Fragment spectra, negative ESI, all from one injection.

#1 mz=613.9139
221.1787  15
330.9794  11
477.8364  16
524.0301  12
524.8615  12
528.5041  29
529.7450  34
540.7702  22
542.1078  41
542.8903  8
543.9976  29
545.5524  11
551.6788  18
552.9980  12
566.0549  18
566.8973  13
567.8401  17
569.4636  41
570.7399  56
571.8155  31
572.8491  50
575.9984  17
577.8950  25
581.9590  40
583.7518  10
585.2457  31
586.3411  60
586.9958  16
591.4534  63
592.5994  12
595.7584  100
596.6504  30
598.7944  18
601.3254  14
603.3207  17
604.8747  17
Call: Likely inorganic or metal-containing ion. Confidence 0.65. The spectrum may be mixed. tR 6346 s. Energy setting: 35.

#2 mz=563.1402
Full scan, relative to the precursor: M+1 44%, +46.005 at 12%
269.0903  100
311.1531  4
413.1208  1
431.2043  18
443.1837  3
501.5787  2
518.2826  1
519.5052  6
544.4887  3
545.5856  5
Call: Best ion formula, uncertain: C26H27O14-. This scan alone may not settle the call. tR 6072 s. Energy setting: 35.

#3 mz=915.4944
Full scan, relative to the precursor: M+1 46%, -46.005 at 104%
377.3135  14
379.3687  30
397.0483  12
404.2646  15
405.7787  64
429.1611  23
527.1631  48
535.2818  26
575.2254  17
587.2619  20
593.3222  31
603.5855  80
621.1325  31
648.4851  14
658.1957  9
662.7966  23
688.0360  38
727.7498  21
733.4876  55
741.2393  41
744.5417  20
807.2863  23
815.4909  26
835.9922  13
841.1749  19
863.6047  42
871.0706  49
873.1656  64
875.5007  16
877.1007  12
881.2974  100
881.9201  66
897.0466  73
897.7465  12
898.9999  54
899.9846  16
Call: Best ion formula, uncertain: C46H75O18-. Some main peaks are unassigned, so the spectrum may be mixed. tR 5557 s. Energy setting: 35.

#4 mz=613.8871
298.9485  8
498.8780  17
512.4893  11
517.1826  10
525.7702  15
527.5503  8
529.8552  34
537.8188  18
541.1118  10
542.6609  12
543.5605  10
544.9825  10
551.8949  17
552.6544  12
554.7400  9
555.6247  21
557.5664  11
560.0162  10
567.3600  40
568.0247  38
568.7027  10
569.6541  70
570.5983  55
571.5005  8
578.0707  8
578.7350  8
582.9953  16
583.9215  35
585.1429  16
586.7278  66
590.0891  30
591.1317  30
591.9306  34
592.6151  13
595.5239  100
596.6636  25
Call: Likely inorganic or metal-containing ion. Confidence 0.65. tR 6341 s. Energy setting: 35.

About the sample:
Listed for the study as a whole: Petroselinum crispum, blank sample
Acquired on: LTQ-FT (Thermo Fisher Scientific)
Run details: tissue: shoot; organism: Petroselinum crispum; cultivar: Paramount; treatment: greenhouse grown
Title: LC-MS analysis of parsley
